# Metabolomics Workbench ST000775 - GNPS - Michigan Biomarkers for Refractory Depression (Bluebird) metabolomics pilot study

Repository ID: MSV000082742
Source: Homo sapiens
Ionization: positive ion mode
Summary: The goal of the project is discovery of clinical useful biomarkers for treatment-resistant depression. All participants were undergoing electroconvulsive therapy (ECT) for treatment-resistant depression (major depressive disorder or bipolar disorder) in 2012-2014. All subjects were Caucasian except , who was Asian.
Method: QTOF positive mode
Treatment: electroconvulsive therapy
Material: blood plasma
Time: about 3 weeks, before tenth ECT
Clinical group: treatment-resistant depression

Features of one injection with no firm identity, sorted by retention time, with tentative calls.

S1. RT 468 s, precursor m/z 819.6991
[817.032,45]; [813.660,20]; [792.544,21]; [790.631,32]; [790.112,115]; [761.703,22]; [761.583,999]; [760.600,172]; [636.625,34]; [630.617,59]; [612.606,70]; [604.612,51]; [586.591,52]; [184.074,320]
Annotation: Ion formula probably C46H96N2O7P+.

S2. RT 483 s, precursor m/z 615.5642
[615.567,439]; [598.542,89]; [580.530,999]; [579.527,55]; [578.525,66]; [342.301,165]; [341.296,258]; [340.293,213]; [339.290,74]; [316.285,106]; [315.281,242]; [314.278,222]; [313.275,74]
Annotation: Neutral losses: H2O + NH3 to 580.530. Candidate ion formulas, none certain: C36H75N2O5+, score 0.30.

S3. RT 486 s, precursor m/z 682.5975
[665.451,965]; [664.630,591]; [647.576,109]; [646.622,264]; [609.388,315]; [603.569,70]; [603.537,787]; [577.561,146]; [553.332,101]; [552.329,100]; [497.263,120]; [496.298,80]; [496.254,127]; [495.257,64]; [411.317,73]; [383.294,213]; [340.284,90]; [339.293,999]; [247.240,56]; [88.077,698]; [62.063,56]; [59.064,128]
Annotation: Ion formula probably C41H80NO6+.

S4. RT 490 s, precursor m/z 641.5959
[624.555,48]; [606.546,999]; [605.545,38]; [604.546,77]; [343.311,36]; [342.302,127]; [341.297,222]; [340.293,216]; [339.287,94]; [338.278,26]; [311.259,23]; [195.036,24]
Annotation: Candidate ion formulas, none certain: C42H77N2O2+, score 0.11.

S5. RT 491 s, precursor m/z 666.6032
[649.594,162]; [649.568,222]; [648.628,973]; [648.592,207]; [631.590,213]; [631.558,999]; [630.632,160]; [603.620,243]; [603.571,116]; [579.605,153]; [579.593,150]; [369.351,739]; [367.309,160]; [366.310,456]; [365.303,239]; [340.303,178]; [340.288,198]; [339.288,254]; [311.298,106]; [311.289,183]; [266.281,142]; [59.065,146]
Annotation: Ion formula probably C41H80NO5+.

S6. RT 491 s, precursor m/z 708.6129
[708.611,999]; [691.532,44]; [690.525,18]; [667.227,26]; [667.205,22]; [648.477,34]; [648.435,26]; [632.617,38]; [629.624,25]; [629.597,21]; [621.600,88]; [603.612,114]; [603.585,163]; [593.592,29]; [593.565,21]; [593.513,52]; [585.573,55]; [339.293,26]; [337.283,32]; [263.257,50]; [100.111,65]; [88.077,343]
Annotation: Ion formula probably C43H82NO6+.
Fragment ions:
- 593.513: C37H69O5+
- 593.565: C42H73O+
- 603.612: C41H79O2+
- 708.611: precursor

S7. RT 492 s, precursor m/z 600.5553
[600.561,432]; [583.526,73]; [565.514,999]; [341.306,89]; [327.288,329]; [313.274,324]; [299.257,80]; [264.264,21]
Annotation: Composition C36H74NO5+; not identified further.

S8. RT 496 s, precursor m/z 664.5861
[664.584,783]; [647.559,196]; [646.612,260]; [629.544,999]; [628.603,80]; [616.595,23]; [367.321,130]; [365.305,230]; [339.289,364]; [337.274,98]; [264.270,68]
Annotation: Composition C41H78NO5+; not identified further.

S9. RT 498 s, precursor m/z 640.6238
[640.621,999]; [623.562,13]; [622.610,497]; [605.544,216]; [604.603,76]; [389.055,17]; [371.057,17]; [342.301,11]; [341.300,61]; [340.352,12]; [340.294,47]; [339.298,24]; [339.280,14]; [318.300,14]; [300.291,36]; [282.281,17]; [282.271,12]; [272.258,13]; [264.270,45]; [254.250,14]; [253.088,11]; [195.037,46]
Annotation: Ion formula probably C40H82NO4+. A better scan would help confirm this.

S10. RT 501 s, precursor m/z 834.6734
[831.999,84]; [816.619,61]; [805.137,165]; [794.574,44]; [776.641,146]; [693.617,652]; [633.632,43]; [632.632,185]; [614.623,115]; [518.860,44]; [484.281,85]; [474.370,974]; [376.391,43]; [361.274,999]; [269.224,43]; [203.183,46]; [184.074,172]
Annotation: Likely the lipid HexCer 42:1;O2 (C48H93NO8, [M+Na]+). Another ion of the same compound would help confirm this.
Fragment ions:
- 376.391: C24H51NNa+

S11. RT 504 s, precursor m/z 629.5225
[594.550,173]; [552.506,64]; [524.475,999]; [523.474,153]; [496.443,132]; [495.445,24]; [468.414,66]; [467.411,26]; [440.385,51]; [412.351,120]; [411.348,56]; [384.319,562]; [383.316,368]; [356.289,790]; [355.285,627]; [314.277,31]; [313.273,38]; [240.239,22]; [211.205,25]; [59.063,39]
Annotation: Ion formula probably C39H74KO3+. Another ion of the same compound would help confirm this.

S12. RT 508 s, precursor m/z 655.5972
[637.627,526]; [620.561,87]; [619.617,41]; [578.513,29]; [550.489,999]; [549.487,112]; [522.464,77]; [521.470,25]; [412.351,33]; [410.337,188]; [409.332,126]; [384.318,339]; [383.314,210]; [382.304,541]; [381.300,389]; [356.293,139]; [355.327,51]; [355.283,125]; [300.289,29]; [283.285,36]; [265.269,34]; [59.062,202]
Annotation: Ion formula probably C39H79N2O5+. Another ion of the same compound would help confirm this.

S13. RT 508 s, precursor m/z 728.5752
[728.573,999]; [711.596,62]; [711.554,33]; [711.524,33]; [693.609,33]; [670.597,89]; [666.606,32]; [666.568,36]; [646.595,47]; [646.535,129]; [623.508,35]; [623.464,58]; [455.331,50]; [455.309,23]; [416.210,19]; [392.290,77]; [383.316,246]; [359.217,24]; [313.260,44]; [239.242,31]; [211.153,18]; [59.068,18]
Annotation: Neutral losses: NH3 to 711.554.

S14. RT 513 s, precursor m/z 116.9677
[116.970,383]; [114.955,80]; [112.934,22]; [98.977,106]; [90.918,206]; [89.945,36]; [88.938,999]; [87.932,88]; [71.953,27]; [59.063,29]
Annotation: Reads as inorganic or metal-containing ion.

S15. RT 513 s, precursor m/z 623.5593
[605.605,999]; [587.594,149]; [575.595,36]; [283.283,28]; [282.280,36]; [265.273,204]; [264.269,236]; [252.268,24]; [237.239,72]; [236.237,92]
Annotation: Ion formula probably C39H75O5+. Some main peaks are unassigned, so the spectrum may be mixed.

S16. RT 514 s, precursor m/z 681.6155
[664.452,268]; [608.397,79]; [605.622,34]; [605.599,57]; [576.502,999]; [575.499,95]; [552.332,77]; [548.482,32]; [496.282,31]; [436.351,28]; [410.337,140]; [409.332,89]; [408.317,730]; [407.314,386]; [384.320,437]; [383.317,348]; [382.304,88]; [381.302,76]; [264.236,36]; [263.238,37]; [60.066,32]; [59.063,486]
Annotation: Ion formula probably C41H81N2O5+. Another ion of the same compound would help confirm this.

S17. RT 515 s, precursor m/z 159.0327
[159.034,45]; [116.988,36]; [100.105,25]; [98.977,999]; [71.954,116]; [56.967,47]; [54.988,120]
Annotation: Reads as inorganic or metal-containing ion.

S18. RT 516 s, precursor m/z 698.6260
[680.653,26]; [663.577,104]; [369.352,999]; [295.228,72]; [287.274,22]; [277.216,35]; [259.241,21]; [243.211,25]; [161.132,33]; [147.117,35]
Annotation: Candidate ion formulas, none certain: C42H84NO6+, score 0.85. If right, neutral C42H80O6, [M+NH4]+. Under C42H84NO6+: peaks explained: 369.352 C27H45+, 295.228 C18H31O3+.

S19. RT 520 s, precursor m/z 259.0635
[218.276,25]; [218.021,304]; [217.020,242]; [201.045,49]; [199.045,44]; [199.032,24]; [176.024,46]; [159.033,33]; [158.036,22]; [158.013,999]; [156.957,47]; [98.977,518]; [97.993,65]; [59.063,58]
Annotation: Probably not a sample metabolite as such: iron adduct ion, FeC13H17NO+.

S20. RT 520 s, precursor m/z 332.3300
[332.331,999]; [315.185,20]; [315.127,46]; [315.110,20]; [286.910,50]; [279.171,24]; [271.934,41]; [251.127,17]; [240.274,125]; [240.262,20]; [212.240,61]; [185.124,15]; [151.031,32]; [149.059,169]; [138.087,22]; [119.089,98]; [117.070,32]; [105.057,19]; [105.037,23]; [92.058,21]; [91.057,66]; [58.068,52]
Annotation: Ion formula probably C23H42N+. A better scan would help confirm this.

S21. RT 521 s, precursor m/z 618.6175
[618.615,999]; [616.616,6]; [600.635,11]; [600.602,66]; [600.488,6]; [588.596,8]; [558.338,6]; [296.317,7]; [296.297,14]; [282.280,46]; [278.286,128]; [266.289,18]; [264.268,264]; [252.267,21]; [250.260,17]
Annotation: Composition C41H80NO2+; not identified further. Likely class: Sphingolipids. A better scan would help confirm this.
Fragment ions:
- 264.268: C18H34N+
- 278.286: C19H36N+
- 282.280: C18H36NO+
- 296.297: C19H38NO+
- 618.615: precursor

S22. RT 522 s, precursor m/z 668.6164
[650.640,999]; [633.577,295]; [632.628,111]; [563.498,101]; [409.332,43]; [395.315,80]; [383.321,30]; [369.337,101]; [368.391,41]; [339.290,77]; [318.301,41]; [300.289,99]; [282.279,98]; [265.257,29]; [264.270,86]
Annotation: Composition C41H82NO5+; not identified further. A better scan would help confirm this.
